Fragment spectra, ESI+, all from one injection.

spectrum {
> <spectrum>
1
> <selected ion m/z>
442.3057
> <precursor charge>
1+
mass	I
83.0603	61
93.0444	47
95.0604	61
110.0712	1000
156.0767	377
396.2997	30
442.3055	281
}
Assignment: A weak lead: FA 20:4 amide of histidine, C26H39N3O3, [M+H]+. Eluted at 401 s.
Assigned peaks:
83.0603 = C4H7N2+
93.0444 = C5H5N2+
95.0604 = C5H7N2+
110.0712 = C5H8N3+
156.0767 = C6H10N3O2+
442.3055 = precursor

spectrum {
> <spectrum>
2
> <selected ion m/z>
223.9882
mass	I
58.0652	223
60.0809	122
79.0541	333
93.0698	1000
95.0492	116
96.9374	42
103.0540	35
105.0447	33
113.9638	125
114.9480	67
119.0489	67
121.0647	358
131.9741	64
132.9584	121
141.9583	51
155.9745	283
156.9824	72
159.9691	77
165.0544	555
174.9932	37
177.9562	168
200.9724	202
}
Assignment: Likely inorganic or metal-containing ion. A better scan would help confirm this. Eluted at 413 s.

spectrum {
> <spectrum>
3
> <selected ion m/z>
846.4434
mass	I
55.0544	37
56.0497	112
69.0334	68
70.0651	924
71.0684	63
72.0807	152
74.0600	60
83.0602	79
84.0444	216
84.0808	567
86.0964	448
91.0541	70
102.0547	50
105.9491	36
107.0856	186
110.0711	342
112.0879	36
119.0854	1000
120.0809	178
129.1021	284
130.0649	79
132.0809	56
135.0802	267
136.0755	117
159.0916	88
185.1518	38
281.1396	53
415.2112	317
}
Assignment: Tentative composition C48H64NO12+. Another ion of the same compound would help confirm this. Eluted at 399 s.
Assigned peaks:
56.0497 = C3H6N+
69.0334 = C4H5O+
70.0651 = C4H8N+
72.0807 = C4H10N+
74.0600 = C3H8NO+
84.0444 = C4H6NO+
84.0808 = C5H10N+
86.0964 = C5H12N+
91.0541 = C7H7+
102.0547 = C4H8NO2+
107.0856 = C8H11+
119.0854 = C9H11+
130.0649 = C9H8N+
132.0809 = C9H10N+
135.0802 = C9H11O+
415.2112 = C24H31O6+

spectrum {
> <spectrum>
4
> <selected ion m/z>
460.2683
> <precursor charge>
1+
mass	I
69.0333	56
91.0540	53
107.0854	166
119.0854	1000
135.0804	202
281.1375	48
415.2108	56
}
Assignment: Tentative composition C26H38NO6+. A better scan would help confirm this. Eluted at 397 s.
Assigned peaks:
69.0333 = C4H5O+
91.0540 = C7H7+
107.0854 = C8H11+
119.0854 = C9H11+
135.0804 = C9H11O+
281.1375 = C15H21O5+
415.2108 = C24H31O6+ (C2H7N lost)

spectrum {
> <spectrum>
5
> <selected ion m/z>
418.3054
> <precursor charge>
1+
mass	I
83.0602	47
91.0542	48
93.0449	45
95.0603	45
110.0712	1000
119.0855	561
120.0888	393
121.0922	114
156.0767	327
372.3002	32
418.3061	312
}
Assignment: A weak lead: FA 18:2 amide of histidine, C24H39N3O3, [M+H]+. Eluted at 399 s.
Assigned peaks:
83.0602 = C4H7N2+
91.0542 = C7H7+
93.0449 = C5H5N2+
95.0603 = C5H7N2+
110.0712 = C5H8N3+
119.0855 = C9H11+
156.0767 = C6H10N3O2+
418.3061 = precursor

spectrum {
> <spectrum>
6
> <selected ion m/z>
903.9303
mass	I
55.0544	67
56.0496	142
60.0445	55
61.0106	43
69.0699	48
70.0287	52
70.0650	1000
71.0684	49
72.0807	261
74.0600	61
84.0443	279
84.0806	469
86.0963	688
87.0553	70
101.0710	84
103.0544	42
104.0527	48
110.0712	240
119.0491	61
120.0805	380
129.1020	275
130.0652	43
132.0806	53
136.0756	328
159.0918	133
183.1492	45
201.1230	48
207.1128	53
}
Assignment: Fragments with one fitting formula: 159.0918 C10H11N2+, 132.0806 C9H10N+, 110.0712 C5H8N3+, 101.0710 C4H9N2O+, 87.0553 C3H7N2O+, 86.0963 C5H12N+, 84.0806 C5H10N+, 84.0443 C4H6NO+, 74.0600 C3H8NO+, 72.0807 C4H10N+, 70.0650 C4H8N+, 70.0287 C3H4NO+, 60.0445 C2H6NO+, 56.0496 C3H6N+, 55.0544 C4H7+. Possible markers: 110.0712 (histidine immonium), 86.0963 (leucine or isoleucine immonium), 84.0806 (lysine or pipecolate immonium). No confident formula. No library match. Eluted at 412 s.

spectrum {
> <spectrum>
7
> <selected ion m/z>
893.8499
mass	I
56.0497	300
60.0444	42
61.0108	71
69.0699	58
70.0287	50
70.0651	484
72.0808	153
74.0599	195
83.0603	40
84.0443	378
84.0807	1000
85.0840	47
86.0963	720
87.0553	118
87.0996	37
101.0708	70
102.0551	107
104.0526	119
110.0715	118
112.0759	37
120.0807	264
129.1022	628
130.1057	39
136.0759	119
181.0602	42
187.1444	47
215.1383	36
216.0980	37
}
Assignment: Fragments with one fitting formula: 110.0715 C5H8N3+, 102.0551 C4H8NO2+, 101.0708 C4H9N2O+, 87.0553 C3H7N2O+, 86.0963 C5H12N+, 84.0807 C5H10N+, 84.0443 C4H6NO+, 74.0599 C3H8NO+, 72.0808 C4H10N+, 70.0651 C4H8N+, 70.0287 C3H4NO+, 69.0699 C5H9+, 56.0497 C3H6N+. Possible markers: 86.0963 (leucine or isoleucine immonium), 84.0807 (lysine or pipecolate immonium), 84.0443 (glutamate or glutamine fragment). No confident formula. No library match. Eluted at 403 s.

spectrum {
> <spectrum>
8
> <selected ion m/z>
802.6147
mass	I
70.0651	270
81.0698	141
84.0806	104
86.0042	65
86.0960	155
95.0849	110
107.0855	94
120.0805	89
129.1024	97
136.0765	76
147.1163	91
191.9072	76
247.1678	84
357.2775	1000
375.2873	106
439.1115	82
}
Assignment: Fragments with one fitting formula: 147.1163 C11H15+, 107.0855 C8H11+, 95.0849 C7H11+, 86.0960 C5H12N+, 84.0806 C5H10N+, 81.0698 C6H9+, 70.0651 C4H8N+. Possible markers: 86.0960 (leucine or isoleucine immonium), 70.0651 (proline immonium). No confident formula. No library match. Eluted at 414 s.

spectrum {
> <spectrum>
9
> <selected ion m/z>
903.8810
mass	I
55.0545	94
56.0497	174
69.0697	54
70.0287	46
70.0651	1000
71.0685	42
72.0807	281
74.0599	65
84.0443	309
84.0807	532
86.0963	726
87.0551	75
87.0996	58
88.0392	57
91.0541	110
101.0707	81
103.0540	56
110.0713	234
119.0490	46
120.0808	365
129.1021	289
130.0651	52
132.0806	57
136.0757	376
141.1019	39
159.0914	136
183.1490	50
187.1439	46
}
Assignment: Fragments with one fitting formula: 159.0914 C10H11N2+, 132.0806 C9H10N+, 130.0651 C9H8N+, 110.0713 C5H8N3+, 103.0540 C8H7+, 101.0707 C4H9N2O+, 91.0541 C7H7+, 88.0392 C3H6NO2+, 87.0551 C3H7N2O+, 86.0963 C5H12N+, 84.0807 C5H10N+, 84.0443 C4H6NO+, 74.0599 C3H8NO+, 72.0807 C4H10N+, 70.0651 C4H8N+, 69.0697 C5H9+, 56.0497 C3H6N+, 55.0545 C4H7+. Possible markers: 110.0713 (histidine immonium), 86.0963 (leucine or isoleucine immonium), 84.0807 (lysine or pipecolate immonium). No confident formula. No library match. Eluted at 400 s.

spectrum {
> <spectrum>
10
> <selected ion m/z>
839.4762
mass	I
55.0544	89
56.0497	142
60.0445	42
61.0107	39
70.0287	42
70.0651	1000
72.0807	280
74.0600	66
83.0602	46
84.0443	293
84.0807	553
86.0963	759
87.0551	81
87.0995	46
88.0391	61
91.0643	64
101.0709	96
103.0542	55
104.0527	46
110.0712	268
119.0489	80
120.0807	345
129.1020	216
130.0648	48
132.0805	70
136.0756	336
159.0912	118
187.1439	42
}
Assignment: Fragments with one fitting formula: 159.0912 C10H11N2+, 132.0805 C9H10N+, 110.0712 C5H8N3+, 103.0542 C8H7+, 101.0709 C4H9N2O+, 88.0391 C3H6NO2+, 87.0551 C3H7N2O+, 86.0963 C5H12N+, 84.0807 C5H10N+, 84.0443 C4H6NO+, 74.0600 C3H8NO+, 72.0807 C4H10N+, 70.0651 C4H8N+, 56.0497 C3H6N+, 55.0544 C4H7+. Possible markers: 110.0712 (histidine immonium), 86.0963 (leucine or isoleucine immonium), 84.0807 (lysine or pipecolate immonium). No confident formula. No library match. Eluted at 406 s.

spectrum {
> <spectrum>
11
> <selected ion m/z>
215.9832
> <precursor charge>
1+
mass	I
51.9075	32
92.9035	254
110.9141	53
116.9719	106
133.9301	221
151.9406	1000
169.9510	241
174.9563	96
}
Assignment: Likely inorganic or metal-containing ion. Eluted at 407 s.

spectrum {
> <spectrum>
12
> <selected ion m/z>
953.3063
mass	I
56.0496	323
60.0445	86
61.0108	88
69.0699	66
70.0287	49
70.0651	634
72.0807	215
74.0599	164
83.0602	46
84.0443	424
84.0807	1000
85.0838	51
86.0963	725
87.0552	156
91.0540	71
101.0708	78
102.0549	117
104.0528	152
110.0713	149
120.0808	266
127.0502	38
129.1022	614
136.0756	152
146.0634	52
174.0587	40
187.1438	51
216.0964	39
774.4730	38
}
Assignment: Fragments with one fitting formula: 110.0713 C5H8N3+, 102.0549 C4H8NO2+, 101.0708 C4H9N2O+, 91.0540 C7H7+, 87.0552 C3H7N2O+, 86.0963 C5H12N+, 84.0807 C5H10N+, 84.0443 C4H6NO+, 74.0599 C3H8NO+, 72.0807 C4H10N+, 70.0651 C4H8N+, 69.0699 C5H9+, 60.0445 C2H6NO+, 56.0496 C3H6N+. Possible markers: 86.0963 (leucine or isoleucine immonium), 84.0807 (lysine or pipecolate immonium), 84.0443 (glutamate or glutamine fragment). No confident formula. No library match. Eluted at 397 s.

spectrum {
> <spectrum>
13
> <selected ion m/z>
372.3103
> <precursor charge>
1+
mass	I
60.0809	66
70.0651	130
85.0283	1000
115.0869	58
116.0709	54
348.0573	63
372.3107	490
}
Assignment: Tentative composition C21H42NO4+. Class: Fatty Acyls. Eluted at 403 s.
Assigned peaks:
60.0809 = C3H10N+
70.0651 = C4H8N+
85.0283 = C4H5O2+
116.0709 = C5H10NO2+
372.3107 = precursor

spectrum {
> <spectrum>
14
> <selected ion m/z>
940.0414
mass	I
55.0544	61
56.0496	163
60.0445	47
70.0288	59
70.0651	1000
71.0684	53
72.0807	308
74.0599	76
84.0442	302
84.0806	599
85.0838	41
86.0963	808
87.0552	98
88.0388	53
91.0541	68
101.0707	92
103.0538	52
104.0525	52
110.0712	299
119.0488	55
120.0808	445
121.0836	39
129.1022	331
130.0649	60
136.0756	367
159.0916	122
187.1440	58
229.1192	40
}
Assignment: Fragments with one fitting formula: 159.0916 C10H11N2+, 130.0649 C9H8N+, 110.0712 C5H8N3+, 103.0538 C8H7+, 101.0707 C4H9N2O+, 91.0541 C7H7+, 88.0388 C3H6NO2+, 87.0552 C3H7N2O+, 86.0963 C5H12N+, 84.0806 C5H10N+, 84.0442 C4H6NO+, 74.0599 C3H8NO+, 72.0807 C4H10N+, 70.0651 C4H8N+, 70.0288 C3H4NO+, 56.0496 C3H6N+, 55.0544 C4H7+. Possible markers: 110.0712 (histidine immonium), 86.0963 (leucine or isoleucine immonium), 84.0806 (lysine or pipecolate immonium). No confident formula. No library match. Eluted at 407 s.

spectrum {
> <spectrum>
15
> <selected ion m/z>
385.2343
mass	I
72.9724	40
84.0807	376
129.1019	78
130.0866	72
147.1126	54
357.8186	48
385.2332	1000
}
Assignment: Fragments with one fitting formula: 147.1126 C6H15N2O2+, 130.0866 C6H12NO2+, 84.0807 C5H10N+. Possible markers: 84.0807 (lysine or pipecolate immonium). Tentative formulas, best first: C20H29N6O2+, score 0.24. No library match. Eluted at 409 s.

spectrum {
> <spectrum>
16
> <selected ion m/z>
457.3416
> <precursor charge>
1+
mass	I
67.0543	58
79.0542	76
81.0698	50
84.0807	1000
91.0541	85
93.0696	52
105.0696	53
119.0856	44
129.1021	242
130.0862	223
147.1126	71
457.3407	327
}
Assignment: A weak lead: FA 22:6 amide of lysine, C28H44N2O3, [M+H]+. Eluted at 398 s.
Assigned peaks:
67.0543 = C5H7+
79.0542 = C6H7+
81.0698 = C6H9+
84.0807 = C5H10N+
91.0541 = C7H7+
93.0696 = C7H9+
105.0696 = C8H9+
119.0856 = C9H11+
130.0862 = C6H12NO2+
147.1126 = C6H15N2O2+
457.3407 = precursor

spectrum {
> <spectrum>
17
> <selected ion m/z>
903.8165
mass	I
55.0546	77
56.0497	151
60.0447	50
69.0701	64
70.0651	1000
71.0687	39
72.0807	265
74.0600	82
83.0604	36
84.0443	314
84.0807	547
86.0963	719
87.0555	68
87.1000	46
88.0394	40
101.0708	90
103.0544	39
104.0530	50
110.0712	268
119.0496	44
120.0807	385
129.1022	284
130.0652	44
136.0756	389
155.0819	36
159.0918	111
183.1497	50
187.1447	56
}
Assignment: Fragments with one fitting formula: 159.0918 C10H11N2+, 110.0712 C5H8N3+, 101.0708 C4H9N2O+, 87.0555 C3H7N2O+, 86.0963 C5H12N+, 84.0807 C5H10N+, 84.0443 C4H6NO+, 74.0600 C3H8NO+, 72.0807 C4H10N+, 70.0651 C4H8N+, 69.0701 C5H9+, 56.0497 C3H6N+, 55.0546 C4H7+. Possible markers: 110.0712 (histidine immonium), 86.0963 (leucine or isoleucine immonium), 84.0807 (lysine or pipecolate immonium). No confident formula. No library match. Eluted at 399 s.

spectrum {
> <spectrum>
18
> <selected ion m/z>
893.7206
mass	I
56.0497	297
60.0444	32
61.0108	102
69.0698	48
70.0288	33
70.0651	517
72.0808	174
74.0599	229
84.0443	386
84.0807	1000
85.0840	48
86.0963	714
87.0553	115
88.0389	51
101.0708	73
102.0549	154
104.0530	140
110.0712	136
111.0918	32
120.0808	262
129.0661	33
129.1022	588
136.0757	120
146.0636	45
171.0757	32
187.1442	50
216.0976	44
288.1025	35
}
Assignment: Fragments with one fitting formula: 110.0712 C5H8N3+, 102.0549 C4H8NO2+, 101.0708 C4H9N2O+, 88.0389 C3H6NO2+, 87.0553 C3H7N2O+, 86.0963 C5H12N+, 84.0807 C5H10N+, 84.0443 C4H6NO+, 74.0599 C3H8NO+, 72.0808 C4H10N+, 70.0651 C4H8N+, 56.0497 C3H6N+. Possible markers: 86.0963 (leucine or isoleucine immonium), 84.0807 (lysine or pipecolate immonium), 84.0443 (glutamate or glutamine fragment). No confident formula. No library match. Eluted at 403 s.

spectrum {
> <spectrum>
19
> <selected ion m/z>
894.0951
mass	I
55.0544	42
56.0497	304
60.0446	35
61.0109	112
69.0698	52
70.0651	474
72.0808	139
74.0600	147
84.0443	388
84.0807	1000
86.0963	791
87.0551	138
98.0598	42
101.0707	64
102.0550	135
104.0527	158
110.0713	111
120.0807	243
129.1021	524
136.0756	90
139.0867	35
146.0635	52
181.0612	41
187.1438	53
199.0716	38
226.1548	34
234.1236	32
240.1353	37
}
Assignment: Fragments with one fitting formula: 110.0713 C5H8N3+, 102.0550 C4H8NO2+, 101.0707 C4H9N2O+, 87.0551 C3H7N2O+, 86.0963 C5H12N+, 84.0807 C5H10N+, 84.0443 C4H6NO+, 74.0600 C3H8NO+, 72.0808 C4H10N+, 70.0651 C4H8N+, 69.0698 C5H9+, 56.0497 C3H6N+. Possible markers: 86.0963 (leucine or isoleucine immonium), 84.0807 (lysine or pipecolate immonium), 84.0443 (glutamate or glutamine fragment). No confident formula. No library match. Eluted at 400 s.

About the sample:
Source: Mus musculus
Instrument: Q Exactive
Study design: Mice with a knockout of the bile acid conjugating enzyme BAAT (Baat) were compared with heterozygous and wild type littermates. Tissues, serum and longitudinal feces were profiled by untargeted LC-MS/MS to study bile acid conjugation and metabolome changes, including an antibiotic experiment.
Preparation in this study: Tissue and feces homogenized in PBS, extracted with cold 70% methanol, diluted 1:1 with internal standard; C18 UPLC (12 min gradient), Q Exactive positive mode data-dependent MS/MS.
Material: liver
Extract: 70% methanol
Study: BAAT knockout mouse metabolome
Keywords: Mouse, bile acid, BAAT
